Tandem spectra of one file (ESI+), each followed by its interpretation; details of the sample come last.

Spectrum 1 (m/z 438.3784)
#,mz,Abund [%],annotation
1,88.1133,5,
2,89.0606,15,
3,133.0849,19,
4,177.1124,7,
5,211.1918,5,
6,239.1481,100,C10H23O6+
7,261.0415,5,
8,279.0530,4,
9,377.1214,5,
10,378.1266,24,
11,386.3173,6,
12,396.1379,8,
13,421.3514,42,C23H49O6+ (NH3 lost)
14,438.3763,97,C23H52NO6+ (precursor)
Interpretation: Tentative composition C23H52NO6+. The call may need more than this one scan. Estimated probability 0.69. RT = 2.5 min.
Structure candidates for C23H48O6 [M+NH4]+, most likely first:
  2-[2-[2-[2-(2-tridecoxyethoxy)ethoxy]ethoxy]ethoxy]ethanol, CCCCCCCCCCCCCOCCOCCOCCOCCOCCO, p=0.24
  CCCCCCCCCCCC(C)OCCOCCOCCOCCOCCO (in silico), p=0.03
  not listed, p=0.73

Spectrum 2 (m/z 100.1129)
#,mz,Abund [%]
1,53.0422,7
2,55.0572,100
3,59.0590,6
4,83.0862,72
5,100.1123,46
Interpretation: Ion formula C6H14N+; adduct and structure open. RT = 3.9 min

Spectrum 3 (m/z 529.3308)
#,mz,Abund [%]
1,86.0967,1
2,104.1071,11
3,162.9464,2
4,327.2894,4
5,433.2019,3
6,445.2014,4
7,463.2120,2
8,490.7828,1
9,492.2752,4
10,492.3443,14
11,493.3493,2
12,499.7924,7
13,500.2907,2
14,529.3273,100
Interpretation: Fragments with one fitting formula: 104.1071 C5H14NO+, 86.0967 C5H12N+. No formula scored well. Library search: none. RT = 2.0 min

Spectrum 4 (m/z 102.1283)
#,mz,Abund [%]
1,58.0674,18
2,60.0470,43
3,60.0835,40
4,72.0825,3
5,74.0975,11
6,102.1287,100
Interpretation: Tentative composition C6H16N+. RT = 9.4 min

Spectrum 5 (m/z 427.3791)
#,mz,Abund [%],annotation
1,121.1004,6,C9H13+
2,139.1101,18,
3,185.1161,100,C10H17O3+
4,203.1265,21,C10H19O4+
5,297.2462,15,
6,315.2553,21,
7,344.9841,6,
8,427.3748,63,C26H51O4+ (precursor)
Interpretation: C26H51O4+; most likely C26H50O4 as [M+H]+. No structure assigned. Class: Fatty Acyls. A better scan would help confirm this. Estimated probability 0.93. RT = 5.5 min.
Structure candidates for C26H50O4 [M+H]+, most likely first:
  Dioctyl sebacate, CCCCCCCCOC(=O)CCCCCCCCC(=O)OCCCCCCCC, p=0.30
  bis(6-methylheptyl) decanedioate, CC(C)CCCCCOC(=O)CCCCCCCCC(=O)OCCCCCC(C)C, p=0.07
  bis (2ethylhexyl) sebacate, CCCCC(CC)COC(=O)CCCCCCCCC(=O)OCC(CC)CCCC, p=0.06
  not listed, p=0.57

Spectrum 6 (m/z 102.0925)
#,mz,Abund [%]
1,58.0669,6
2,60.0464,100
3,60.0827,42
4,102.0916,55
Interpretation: Precursor loses C2H2O to 60.0827, C3H6 to 60.0464. No formula scored well. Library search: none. RT = 2.9 min

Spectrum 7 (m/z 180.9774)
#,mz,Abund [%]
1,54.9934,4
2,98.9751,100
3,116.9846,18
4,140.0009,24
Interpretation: Reads as inorganic or metal-containing ion. Estimated probability 0.80. RT = 6.8 min

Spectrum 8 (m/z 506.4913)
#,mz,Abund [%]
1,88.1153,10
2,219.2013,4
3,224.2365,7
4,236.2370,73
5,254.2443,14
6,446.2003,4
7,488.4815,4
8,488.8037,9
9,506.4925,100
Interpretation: Candidate ion formulas, none certain: C33H64NO2+, score 0.80. Under C33H64NO2+: fragment formulas: 488.4815 C33H62NO+, 236.2370 C16H30N+, 224.2365 C15H30N+. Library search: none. RT = 6.6 min

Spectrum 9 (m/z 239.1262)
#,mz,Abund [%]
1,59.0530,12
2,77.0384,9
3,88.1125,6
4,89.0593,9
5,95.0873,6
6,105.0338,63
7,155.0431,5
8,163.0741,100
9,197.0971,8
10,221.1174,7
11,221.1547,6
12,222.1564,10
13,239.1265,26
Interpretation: Candidate ion formulas, none certain: C13H19O4+, score 0.71. If right, neutral C13H18O4, [M+H]+. Under C13H19O4+: fragments: 221.1174 C13H17O3+, 163.0741 C10H11O2+, 105.0338 C7H5O+, 89.0593 C4H9O2+, 77.0384 C6H5+. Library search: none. RT = 7.0 min

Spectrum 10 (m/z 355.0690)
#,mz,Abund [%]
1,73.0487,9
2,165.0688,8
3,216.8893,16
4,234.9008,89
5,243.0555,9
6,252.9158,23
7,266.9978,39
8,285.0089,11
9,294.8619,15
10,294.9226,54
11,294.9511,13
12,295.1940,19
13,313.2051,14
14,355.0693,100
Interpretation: Reads as siloxane background ion. Estimated probability 0.95. RT = 8.7 min

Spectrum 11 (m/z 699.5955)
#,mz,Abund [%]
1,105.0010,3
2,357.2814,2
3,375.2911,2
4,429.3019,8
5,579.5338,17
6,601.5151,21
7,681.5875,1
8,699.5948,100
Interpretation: Reads as inorganic or metal-containing ion. Estimated probability 0.80. RT = 9.1 min

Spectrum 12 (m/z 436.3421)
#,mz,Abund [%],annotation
1,88.1126,3,
2,113.1315,5,C8H17+
3,149.0228,72,C8H5O3+
4,167.0316,16,
5,279.1567,12,C16H23O4+
6,363.1690,5,
7,391.2840,64,C24H39O4+ (C2H7N lost)
8,419.2279,10,
9,419.3164,5,C26H43O4+ (NH3 lost)
10,419.3707,9,
11,436.3415,100,C26H46NO4+ (precursor)
Interpretation: C26H46NO4+; most likely C26H42O4 as [M+NH4]+. No structure assigned. Class: Benzene and substituted derivatives. A better scan would help confirm this. Estimated probability 0.88. RT = 3.8 min

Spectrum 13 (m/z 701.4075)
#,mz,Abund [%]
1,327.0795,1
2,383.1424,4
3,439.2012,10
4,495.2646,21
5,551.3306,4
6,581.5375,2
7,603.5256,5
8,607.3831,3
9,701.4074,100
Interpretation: Tentative composition C42H63KO4P+. Another ion of the same compound would help confirm this. RT = 7.6 min

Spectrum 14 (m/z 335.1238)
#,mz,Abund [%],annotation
1,88.1126,1,
2,91.0526,1,
3,149.0236,2,C8H5O3+
4,335.1245,100,C19H20NaO4+ (precursor)
Interpretation: [M+Na]+ of C19H20O4; a weak lead is Benzyl butyl phthalate, CCCCOC(=O)c1ccccc1C(=O)OCc1ccccc1 or something close to it. Estimated probability 0.66. RT = 7.7 min.
Structure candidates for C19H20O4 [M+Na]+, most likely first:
  Benzyl butyl phthalate, CCCCOC(=O)c1ccccc1C(=O)OCc1ccccc1, p=0.66
  not listed, p=0.34

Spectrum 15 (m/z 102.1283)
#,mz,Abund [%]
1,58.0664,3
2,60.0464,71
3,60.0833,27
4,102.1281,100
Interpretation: Tentative composition C6H16N+. RT = 2.5 min

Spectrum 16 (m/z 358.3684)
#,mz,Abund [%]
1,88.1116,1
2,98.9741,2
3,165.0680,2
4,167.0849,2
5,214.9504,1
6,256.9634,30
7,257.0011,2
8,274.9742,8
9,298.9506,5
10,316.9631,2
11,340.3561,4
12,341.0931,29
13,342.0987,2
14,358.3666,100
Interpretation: Tentative composition C22H48NO2+. RT = 2.8 min

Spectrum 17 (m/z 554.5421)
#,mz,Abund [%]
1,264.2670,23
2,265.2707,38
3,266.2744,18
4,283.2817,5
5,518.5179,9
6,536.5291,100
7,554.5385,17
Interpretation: Tentative composition C35H70NO3+. What was isolated is the M+2 isotope of that ion. RT = 7.1 min

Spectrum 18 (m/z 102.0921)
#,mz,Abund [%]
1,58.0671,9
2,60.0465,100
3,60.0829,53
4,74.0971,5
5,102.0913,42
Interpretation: Tentative composition C5H12NO+. RT = 7.0 min

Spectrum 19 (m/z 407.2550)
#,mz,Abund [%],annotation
1,98.9878,6,
2,109.0984,3,
3,137.1312,3,C10H17+
4,155.0093,61,C3H8O5P+
5,253.2511,17,C17H33O+
6,347.1512,3,
7,347.2879,3,
8,407.2564,100,C20H40O6P+ (precursor)
Interpretation: Tentative composition C20H40O6P+. Estimated probability 0.77. RT = 7.0 min.
Structure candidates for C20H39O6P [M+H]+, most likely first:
  CCCCCCCCCCCCCCCCC(=O)OCC1COP(=O)(O)O1, p=0.31
  not listed, p=0.69

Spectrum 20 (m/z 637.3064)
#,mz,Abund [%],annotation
1,337.0212,6,
2,393.0843,4,C15H23O8P2+
3,469.1145,3,C21H27O8P2+
4,525.1776,17,C25H35O8P2+
5,581.2401,57,C29H43O8P2+ (C4H8 lost)
6,637.3037,100,C33H51O8P2+ (precursor)
Interpretation: Tentative composition C33H51O8P2+. Another ion of the same compound would help confirm this. Estimated probability 0.51. RT = 2.6 min

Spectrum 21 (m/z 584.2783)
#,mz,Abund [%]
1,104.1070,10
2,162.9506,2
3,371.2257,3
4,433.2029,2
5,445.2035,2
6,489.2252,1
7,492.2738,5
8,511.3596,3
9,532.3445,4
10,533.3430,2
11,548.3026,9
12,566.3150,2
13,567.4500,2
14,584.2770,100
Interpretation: Precursor loses HCl to 548.3026. Fragments with one fitting formula: 104.1070 C5H14NO+. No formula scored well. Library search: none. RT = 2.1 min

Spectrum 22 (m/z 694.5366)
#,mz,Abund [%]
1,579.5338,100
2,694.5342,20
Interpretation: Ion formula C37H77NO8P+; adduct and structure open. RT = 7.7 min

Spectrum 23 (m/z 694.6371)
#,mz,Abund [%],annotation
1,579.5319,100,C37H71O4+
2,694.6348,61,C43H84NO5+ (precursor)
Interpretation: Tentative composition C43H84NO5+. Estimated probability 0.70. RT = 9.5 min

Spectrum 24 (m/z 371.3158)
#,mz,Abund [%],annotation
1,59.0625,22,
2,73.0473,10,
3,101.0599,20,C5H9O2+
4,111.0432,25,C6H7O2+
5,129.0540,100,C6H9O3+
6,147.0647,26,C6H11O4+
7,241.1792,23,C14H25O3+
8,250.9685,16,
9,259.1896,35,C14H27O4+
10,266.9987,26,
11,268.9765,11,
12,285.0096,14,
13,355.0694,24,
14,371.3136,81,C22H43O4+ (precursor)
Interpretation: Tentatively Di(2-ethylhexyl) adipate, CCCCC(CC)COC(=O)CCCCC(=O)OCC(CC)CCCC (C22H42O4, [M+H]+). A better scan would help confirm this. Estimated probability 0.65. RT = 2.9 min.
Structure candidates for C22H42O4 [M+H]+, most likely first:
  Di(2-ethylhexyl) adipate, CCCCC(CC)COC(=O)CCCCC(=O)OCC(CC)CCCC, p=0.65
  Dioctyl adipate, CCCCCCCCOC(=O)CCCCC(=O)OCCCCCCCC, p=0.09
  not listed, p=0.26

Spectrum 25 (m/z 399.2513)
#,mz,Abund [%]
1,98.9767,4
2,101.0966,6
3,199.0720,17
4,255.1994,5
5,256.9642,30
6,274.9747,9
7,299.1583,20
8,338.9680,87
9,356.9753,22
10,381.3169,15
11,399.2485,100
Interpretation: Tentative composition C18H40O7P+. RT = 7.0 min

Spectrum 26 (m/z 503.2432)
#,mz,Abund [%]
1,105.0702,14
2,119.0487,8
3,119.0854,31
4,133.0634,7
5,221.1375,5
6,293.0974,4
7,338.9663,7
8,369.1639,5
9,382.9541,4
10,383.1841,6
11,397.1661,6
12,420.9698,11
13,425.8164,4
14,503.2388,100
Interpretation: Fragments with one fitting formula: 119.0854 C9H11+, 105.0702 C8H9+. No formula scored well. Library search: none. RT = 1.8 min

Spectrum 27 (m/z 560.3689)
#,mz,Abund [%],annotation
1,104.1075,4,C5H14NO+
2,146.9803,2,C2H5NaO4P+
3,355.3201,3,C22H43O3+
4,397.2970,3,
5,477.0179,2,
6,501.2921,34,C24H47NaO7P+ (C3H9N lost)
7,560.3658,100,C27H56NNaO7P+ (precursor)
Interpretation: C27H56NNaO7P+; most likely C27H56NO7P as [M+Na]+. No structure assigned. Class: Glycerophospholipids. Estimated probability 0.95. RT = 3.0 min

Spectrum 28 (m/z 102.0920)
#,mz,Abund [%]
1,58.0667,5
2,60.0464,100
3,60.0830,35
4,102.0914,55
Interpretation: Tentative composition C5H12NO+. RT = 4.0 min

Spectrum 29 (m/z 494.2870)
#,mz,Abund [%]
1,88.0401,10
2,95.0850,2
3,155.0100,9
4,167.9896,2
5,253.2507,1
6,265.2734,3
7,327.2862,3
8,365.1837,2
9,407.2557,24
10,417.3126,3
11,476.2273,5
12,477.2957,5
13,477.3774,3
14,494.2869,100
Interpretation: Fragments with one fitting formula: 95.0850 C7H11+, 88.0401 C3H6NO2+. No formula scored well. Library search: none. RT = 6.3 min

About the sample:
Run details: run type: standard; material: lipid standards
Dataset: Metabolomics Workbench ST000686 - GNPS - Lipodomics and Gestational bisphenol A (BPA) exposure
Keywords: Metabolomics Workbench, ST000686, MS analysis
